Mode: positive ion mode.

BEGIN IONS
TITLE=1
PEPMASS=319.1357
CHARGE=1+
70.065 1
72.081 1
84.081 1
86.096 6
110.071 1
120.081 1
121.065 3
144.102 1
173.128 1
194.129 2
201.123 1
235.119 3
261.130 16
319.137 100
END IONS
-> By mass alone: 121.065 C8H9O+, 120.081 C8H10N+, 110.071 C5H8N3+, 86.096 C5H12N+, 84.081 C5H10N+, 72.081 C4H10N+, 70.065 C4H8N+. Often a marker: 86.096 (leucine or isoleucine immonium); isomers are possible. Formula candidates: C10H19N6O6+ (score 0.08, explains 74%). It comes off at 29 s.

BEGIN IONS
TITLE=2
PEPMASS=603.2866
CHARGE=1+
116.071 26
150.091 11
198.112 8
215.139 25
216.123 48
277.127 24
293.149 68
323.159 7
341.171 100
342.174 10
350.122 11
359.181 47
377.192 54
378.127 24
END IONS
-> By mass alone: 150.091 C9H12NO+, 116.071 C5H10NO2+. It comes off at 30 s.

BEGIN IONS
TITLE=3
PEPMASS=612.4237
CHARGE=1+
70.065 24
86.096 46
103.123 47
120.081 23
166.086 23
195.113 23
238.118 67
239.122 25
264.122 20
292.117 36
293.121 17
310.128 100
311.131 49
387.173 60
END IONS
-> By mass alone: 120.081 C8H10N+, 103.123 C5H15N2+, 86.096 C5H12N+, 70.065 C4H8N+. Often a marker: 120.081 (phenylalanine immonium), 86.096 (leucine or isoleucine immonium), 70.065 (proline immonium); isomers are possible. It comes off at 30 s.

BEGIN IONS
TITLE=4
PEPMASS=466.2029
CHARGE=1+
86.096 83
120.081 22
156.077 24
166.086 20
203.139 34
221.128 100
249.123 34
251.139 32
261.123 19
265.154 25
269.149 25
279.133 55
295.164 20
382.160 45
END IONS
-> By mass alone: 120.081 C8H10N+, 86.096 C5H12N+. Often a marker: 120.081 (phenylalanine immonium), 86.096 (leucine or isoleucine immonium); isomers are possible. It comes off at 30 s.

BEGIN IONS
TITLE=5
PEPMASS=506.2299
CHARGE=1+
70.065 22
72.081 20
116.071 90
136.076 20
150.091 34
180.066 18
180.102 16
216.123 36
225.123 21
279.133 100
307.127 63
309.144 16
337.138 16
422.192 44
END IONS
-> By mass alone: 150.091 C9H12NO+, 136.076 C8H10NO+, 116.071 C5H10NO2+, 72.081 C4H10N+, 70.065 C4H8N+. Often a marker: 136.076 (tyrosine immonium), 70.065 (proline immonium); isomers are possible. It comes off at 32 s.

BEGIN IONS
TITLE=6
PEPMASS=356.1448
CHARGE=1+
70.065 100 C4H8N+
84.044 43 C4H6NO+
84.081 12 C5H10N+
86.096 67 C5H12N+
89.060 10 C4H9O2+
102.055 32 C4H8NO2+
103.123 57 C5H15N2+
116.071 71 C5H10NO2+
129.102 10 C6H13N2O+
130.050 18 C5H8NO3+
130.086 8 C6H12NO2+
148.060 38 C5H10NO4+
181.097 64 C9H13N2O2+ (loss of C6H9NO5)
209.092 42 C10H13N2O3+ (loss of C5H9NO4)
END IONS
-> C15H22N3O7+; most likely C15H21N3O7 as [M+H]+. No structure assigned. Estimated probability 0.78. It comes off at 33 s.
Ranked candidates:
  Glu-Glu-Pro, NC(CCC(=O)O)C(=O)NC(CCC(=O)O)C(=O)N1CCCC1C(=O)O as [M+H-H2O]+, p=0.13
  O=C(O)CCC(NC(=O)C1CCC(=O)N1)C(=O)N1CCCC1C(=O)O as [M+H]+ (in silico), p=0.07
  not listed, p=0.80

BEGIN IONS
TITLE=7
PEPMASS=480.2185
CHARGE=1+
86.096 68 C5H12N+
96.044 29 C5H6NO+
164.107 56 C10H14NO+
194.117 22 C11H16NO2+
212.128 19 C11H18NO3+
230.139 55 C11H20NO4+
238.118 47 C11H16N3O3+
279.133 39
283.092 38
307.128 30
319.129 23 C16H19N2O5+ (loss of C3H15NO6)
396.176 100 C18H26N3O7+ (loss of CH8O4)
408.176 26 C19H26N3O7+ (loss of H8O4)
426.186 21 C19H28N3O8+ (loss of 3 H2O)
END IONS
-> C19H34N3O11+; most likely C19H33N3O11 as [M+H]+. No structure assigned. Estimated probability 0.90. It comes off at 33 s.

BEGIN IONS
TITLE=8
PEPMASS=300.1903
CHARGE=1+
70.065 61 C4H8N+
86.096 25 C5H12N+
89.060 6
183.149 7 C10H19N2O+ (loss of C4H7NO3)
187.108 100 C8H15N2O3+ (loss of C6H11NO)
211.144 7 C11H19N2O2+ (loss of C3H7NO2)
300.192 10 C14H26N3O4+ (precursor)
END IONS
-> C14H26N3O4+; most likely C14H25N3O4 as [M+H]+. No structure assigned. Estimated probability 0.99. It comes off at 33 s.
Ranked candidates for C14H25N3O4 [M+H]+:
  Ile-Pro-Ala, CCC(C)C(N)C(=O)N1CCCC1C(=O)NC(C)C(=O)O, p=0.16
  Leu-Pro-Ala, CC(C)CC(N)C(=O)N1CCCC1C(=O)NC(C)C(=O)O, p=0.11
  not listed, p=0.73

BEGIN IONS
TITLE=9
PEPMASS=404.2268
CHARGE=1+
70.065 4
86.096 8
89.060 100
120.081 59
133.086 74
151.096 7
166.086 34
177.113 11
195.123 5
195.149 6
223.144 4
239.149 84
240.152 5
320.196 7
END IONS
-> Formula candidates: C19H34NO8+ (score 0.75, explains 89%). If C19H34NO8+: fragments: 239.149 C10H23O6+, 195.123 C8H19O5+, 177.113 C8H17O4+, 166.086 C9H12NO2+, 151.096 C6H15O4+, 89.060 C4H9O2+. It comes off at 34 s.

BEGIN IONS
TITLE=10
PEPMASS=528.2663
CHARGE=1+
110.071 37 C5H8N3+
111.044 14 C6H7O2+
194.117 13 C11H16NO2+
221.140 12 C11H17N4O+
230.139 43 C11H20NO4+
234.124 100 C12H16N3O2+
235.120 14 C11H15N4O2+
251.150 23
281.149 21 C14H21N2O4+
301.165 14
331.176 13
349.187 15
359.171 18 C17H27O8+ (loss of C6H11N5O)
474.235 13 C23H32N5O6+ (loss of 3 H2O)
END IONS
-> C23H38N5O9+; most likely C23H37N5O9 as [M+H]+. No structure assigned. Estimated probability 0.80. It comes off at 34 s.
Ranked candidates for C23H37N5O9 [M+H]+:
  CC(C)CC(NCC(=O)C(O)C(O)C(O)CO)C(=O)NC(Cc1cnc[nH]1)C(=O)N1CCCC1C(=O)O (in silico), p=0.17
  CCC(C)C(NCC(=O)C(O)C(O)C(O)CO)C(=O)NC(Cc1cnc[nH]1)C(=O)N1CCCC1C(=O)O (in silico), p=0.03
  not listed, p=0.80

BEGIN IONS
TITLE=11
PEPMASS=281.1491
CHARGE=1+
55.055 6 C4H7+
70.065 7 C4H8N+
72.081 100 C4H10N+
86.096 8 C5H12N+ (loss of C9H9NO4)
116.071 13 C5H10NO2+ (loss of C9H11NO2)
120.081 7 C8H10N+ (loss of C6H11NO4)
122.060 15 C7H8NO+ (loss of C7H13NO3)
122.071 8
123.079 24
136.076 27 C8H10NO+ (loss of C6H11NO3)
137.079 10
165.055 7 C9H9O3+ (loss of C5H12N2O)
182.081 15 C9H12NO3+ (loss of C5H9NO)
281.150 16 C14H21N2O4+ (precursor)
END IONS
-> [M+H]+ of C14H20N2O4; probably Val-Tyr, CC(C)C(N)C(=O)NC(Cc1ccc(O)cc1)C(=O)O or a near isomer. Class: Carboxylic acids and derivatives. Estimated probability 0.71. It comes off at 34 s.
Ranked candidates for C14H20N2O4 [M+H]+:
  Val-Tyr, CC(C)C(N)C(=O)NC(Cc1ccc(O)cc1)C(=O)O, p=0.71
  not listed, p=0.29

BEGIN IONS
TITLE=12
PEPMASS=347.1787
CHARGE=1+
86.096 72 C5H12N+
122.060 44 C7H8NO+
132.102 43 C6H14NO2+
154.086 31 C8H12NO2+ (loss of C7H15NO5)
157.133 18 C8H17N2O+ (loss of C7H10O6)
170.081 18 C8H12NO3+ (loss of C7H15NO4)
188.091 20 C8H14NO4+ (loss of C7H13NO3)
201.123 20 C9H17N2O3+ (loss of C6H10O4)
203.139 28 C9H19N2O3+ (loss of C6H8O4)
235.144 25 C13H19N2O2+ (loss of C2H8O5)
281.149 100 C14H21N2O4+ (loss of CH6O3)
283.060 20
311.159 24 C15H23N2O5+ (loss of 2 H2O)
329.170 21 C15H25N2O6+ (loss of H2O)
END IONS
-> Tentative composition C15H27N2O7+. A better scan would help confirm this. Estimated probability 0.61. It comes off at 34 s.

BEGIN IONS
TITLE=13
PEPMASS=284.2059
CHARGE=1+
70.065 4
89.060 89 C4H9O2+ (loss of C8H21NO4)
116.071 6
121.065 29 C8H9O+ (loss of C4H21NO5)
133.086 70
146.081 5
151.096 6 C6H15O4+ (loss of C6H15NO2)
177.112 10
195.123 5 C8H19O5+ (loss of C4H11NO)
239.149 100 C10H23O6+ (loss of C2H7N)
240.152 6
266.138 34
267.141 4
END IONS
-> Tentatively 3,6,9,12,15-Pentaoxaheptadecan-1-ol, CCOCCOCCOCCOCCOCCO (C12H26O6, [M+NH4]+). Class: Organooxygen compounds. Estimated probability 0.53. It comes off at 35 s.
Ranked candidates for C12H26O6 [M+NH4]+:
  3,6,9,12,15-Pentaoxaheptadecan-1-ol, CCOCCOCCOCCOCCOCCO, p=0.53
  not listed, p=0.47

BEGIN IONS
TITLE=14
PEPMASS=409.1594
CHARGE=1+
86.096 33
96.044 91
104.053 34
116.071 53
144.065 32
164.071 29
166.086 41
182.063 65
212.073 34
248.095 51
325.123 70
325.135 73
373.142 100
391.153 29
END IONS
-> By mass alone: 144.065 C6H10NO3+, 116.071 C5H10NO2+, 96.044 C5H6NO+, 86.096 C5H12N+. Often a marker: 86.096 (leucine or isoleucine immonium); isomers are possible. It comes off at 35 s.

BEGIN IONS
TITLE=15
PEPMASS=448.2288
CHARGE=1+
70.065 15 C4H8N+
86.096 17 C5H12N+
116.071 63 C5H10NO2+
188.092 64 C8H14NO4+
198.112 18 C10H16NO3+
221.129 100 C12H17N2O2+
249.123 77
251.139 26 C13H19N2O3+ (loss of C6H15NO6)
269.149 90 C13H21N2O4+ (loss of C6H13NO5)
279.133 20
287.159 24 C13H23N2O5+ (loss of C6H11NO4)
297.144 27 C14H21N2O5+ (loss of C5H13NO4)
315.154 12 C14H23N2O6+ (loss of C5H11NO3)
364.187 39 C18H26N3O5+ (loss of CH8O4)
END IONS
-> C19H34N3O9+; most likely C19H33N3O9 as [M+H]+. No structure assigned. Estimated probability 0.86. It comes off at 35 s.
Ranked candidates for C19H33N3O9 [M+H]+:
  CC(NC(=O)C(NCC(=O)C(O)C(O)C(O)CO)C(C)C)C(=O)N1CCCC1C(=O)O (in silico), p=0.18
  not listed, p=0.82

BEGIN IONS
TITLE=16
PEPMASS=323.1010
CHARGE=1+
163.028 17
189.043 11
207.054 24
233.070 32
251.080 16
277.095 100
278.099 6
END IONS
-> Likely metal adduct ion. Estimated probability 0.51. It comes off at 36 s.

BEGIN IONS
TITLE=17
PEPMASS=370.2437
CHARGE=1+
70.065 5 C4H8N+
86.096 32 C5H12N+
89.060 100 C4H9O2+
132.102 21 C6H14NO2+
133.086 69
151.096 6 C6H15O4+
177.112 10 C8H17O4+ (loss of C8H19NO4)
195.124 4 C8H19O5+ (loss of C8H17NO3)
239.149 80 C10H23O6+ (loss of C6H13NO2)
240.152 5
END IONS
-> Tentative composition C16H36NO8+. This ion alone may not settle the call. Estimated probability 0.85. It comes off at 36 s.

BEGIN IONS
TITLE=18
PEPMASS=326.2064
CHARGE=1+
70.065 86 C4H8N+
86.096 24 C5H12N+
88.112 9 C5H14N+
89.060 4
98.060 6 C5H8NO+
116.071 22 C5H10NO2+
126.055 5 C6H8NO2+
183.149 25 C10H19N2O+ (loss of C6H9NO3)
211.144 27 C11H19N2O2+ (loss of C5H9NO2)
213.123 100 C10H17N2O3+ (loss of C6H11NO)
214.127 6
326.208 7 C16H28N3O4+ (precursor)
END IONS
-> Tentatively Ile-Pro-Pro, CCC(C)C(N)C(=O)N1CCCC1C(=O)N1CCCC1C(=O)O or a related isomer (C16H27N3O4, [M+H]+). Class: Polypeptides. Estimated probability 0.56. It comes off at 37 s.
Ranked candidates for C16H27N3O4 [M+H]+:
  Ile-Pro-Pro, CCC(C)C(N)C(=O)N1CCCC1C(=O)N1CCCC1C(=O)O, p=0.56
  Leu-Pro-Pro, CC(C)CC(N)C(=O)N1CCCC1C(=O)N1CCCC1C(=O)O, p=0.13
  not listed, p=0.31

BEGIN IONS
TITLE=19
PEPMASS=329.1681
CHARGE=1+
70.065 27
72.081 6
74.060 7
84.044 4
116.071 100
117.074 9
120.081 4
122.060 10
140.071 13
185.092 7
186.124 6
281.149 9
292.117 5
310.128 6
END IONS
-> By mass alone: 122.060 C7H8NO+, 116.071 C5H10NO2+, 74.060 C3H8NO+, 72.081 C4H10N+, 70.065 C4H8N+. Often a marker: 70.065 (proline immonium); isomers are possible. It comes off at 37 s.

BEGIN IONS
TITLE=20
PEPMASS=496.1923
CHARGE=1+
86.096 44 C5H12N+
116.071 52 C5H10NO2+
130.065 49 C9H8N+
144.081 66 C10H10N+
156.081 42 C11H10N+
170.060 40 C11H8NO+
185.056 28 C7H9N2O4+
210.091 97 C14H12NO+
230.139 42 C11H20NO4+
240.102 100 C15H14NO2+
258.112 92 C15H16NO3+
276.123 32 C15H18NO4+
317.113 37 C16H17N2O5+ (loss of C6H13NO5)
460.161 27
END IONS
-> C22H30N3O10+; most likely C22H29N3O10 as [M+H]+. No structure assigned. Class: Carboxylic acids and derivatives. Estimated probability 0.90. It comes off at 38 s.

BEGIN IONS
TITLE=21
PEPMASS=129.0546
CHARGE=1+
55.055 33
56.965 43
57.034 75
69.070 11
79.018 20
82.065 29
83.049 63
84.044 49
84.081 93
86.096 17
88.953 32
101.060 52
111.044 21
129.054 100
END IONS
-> Mass differences fit H2O to 111.044, CO to 101.060, CH2O2 to 83.049, C2H2O3 to 55.055. By mass alone: 111.044 C6H7O2+, 101.060 C5H9O2+, 84.044 C4H6NO+, 83.049 C5H7O+, 69.070 C5H9+, 57.034 C3H5O+, 55.055 C4H7+. Often a marker: 84.044 (glutamate or glutamine fragment); isomers are possible. It comes off at 38 s.

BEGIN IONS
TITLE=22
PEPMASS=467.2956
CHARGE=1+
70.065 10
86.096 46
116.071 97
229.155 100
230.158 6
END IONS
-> By mass alone: 116.071 C5H10NO2+, 86.096 C5H12N+, 70.065 C4H8N+. Often a marker: 86.096 (leucine or isoleucine immonium); isomers are possible. Formula candidates: C21H43N2O9+ (score 0.46, explains 83%). It comes off at 38 s.

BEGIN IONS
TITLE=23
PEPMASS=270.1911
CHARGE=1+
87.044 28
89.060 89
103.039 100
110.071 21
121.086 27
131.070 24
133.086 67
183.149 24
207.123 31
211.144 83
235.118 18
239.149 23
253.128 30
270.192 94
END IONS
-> C12H24N5O2+; most likely C12H23N5O2 as [M+H]+. No structure assigned. It comes off at 38 s.

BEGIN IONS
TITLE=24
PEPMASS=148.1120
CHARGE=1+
56.965 2
84.044 4
84.081 19 C5H10N+ (loss of C5H4)
85.084 2
88.953 3
94.065 3 C6H8N+ (loss of C4H6)
103.054 2 C8H7+ (loss of C2H7N)
120.081 6 C8H10N+ (loss of C2H4)
126.044 4
130.065 3
130.086 7
133.089 4
139.051 5
148.112 100 C10H14N+ (precursor)
END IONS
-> C10H14N+; most likely C10H13N as [M+H]+. No structure assigned. Estimated probability 0.70. It comes off at 39 s.
Ranked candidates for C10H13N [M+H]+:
  7-azapentacyclo[5.4.0.02,11.03,5.08,11]undecane, C1C2CN3C4CCC45C(C12)C35, p=0.09
  3,6-dimethyl-6,7-dihydro-1H-indole, Cc1c[nH]c2c1C=CC(C)C2, p=0.09
  Actinidine, Cc1cncc2c1CCC2C, p=0.08
  not listed, p=0.74

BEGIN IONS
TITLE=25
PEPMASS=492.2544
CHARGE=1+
70.065 31 C4H8N+
72.081 26 C4H10N+
86.096 19 C5H12N+
116.070 47 C5H10NO2+
164.107 31 C10H14NO+
194.117 20 C11H16NO2+
212.128 24 C11H18NO3+
217.118 24 C9H17N2O4+
230.139 100 C11H20NO4+
261.159 18 C15H21N2O2+
265.118 22 C13H17N2O4+
293.113 17
408.214 47 C20H30N3O6+ (loss of CH8O4)
456.234 32 C21H34N3O8+ (loss of 2 H2O)
END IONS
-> Tentative composition C21H38N3O10+. Estimated probability 0.54. It comes off at 39 s.

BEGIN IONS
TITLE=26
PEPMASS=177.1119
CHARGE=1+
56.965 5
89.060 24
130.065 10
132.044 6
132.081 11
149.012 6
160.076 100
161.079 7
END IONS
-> Tentative composition C8H17O4+. Possibly formed in the source. Much of the strong signal is not assigned to this ion. It comes off at 40 s.

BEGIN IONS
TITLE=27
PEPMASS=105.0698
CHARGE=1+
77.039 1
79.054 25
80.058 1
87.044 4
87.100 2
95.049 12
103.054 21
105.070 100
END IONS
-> Ion formula C8H9+; adduct and structure open. It comes off at 41 s.

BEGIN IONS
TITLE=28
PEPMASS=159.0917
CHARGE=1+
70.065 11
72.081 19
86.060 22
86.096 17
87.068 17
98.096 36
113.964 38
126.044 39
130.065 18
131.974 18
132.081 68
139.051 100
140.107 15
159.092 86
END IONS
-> Tentative composition C10H11N2+. A better scan would help confirm this. Much of the strong signal is not assigned to this ion. It comes off at 41 s.

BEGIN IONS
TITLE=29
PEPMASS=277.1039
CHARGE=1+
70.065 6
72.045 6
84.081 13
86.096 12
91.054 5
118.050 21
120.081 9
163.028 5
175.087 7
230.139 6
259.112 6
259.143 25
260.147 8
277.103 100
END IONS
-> By mass alone: 120.081 C8H10N+, 118.050 C4H8NO3+, 91.054 C7H7+, 86.096 C5H12N+, 84.081 C5H10N+, 72.045 C3H6NO+, 70.065 C4H8N+. Often a marker: 120.081 (phenylalanine immonium), 91.054 (benzyl or tropylium), 86.096 (leucine or isoleucine immonium); isomers are possible. It comes off at 41 s.

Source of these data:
Organism or sample type: Homo sapiens
Mass spectrometer: Q Exactive
Study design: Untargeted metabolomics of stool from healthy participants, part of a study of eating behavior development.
Sample: clinical group: healthy; material: stool; method: C18 RP-UHPLC, Q Exactive, positive mode; extract: ethanol-water (9:1)
Study: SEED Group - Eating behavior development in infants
Tags: Metabolomics
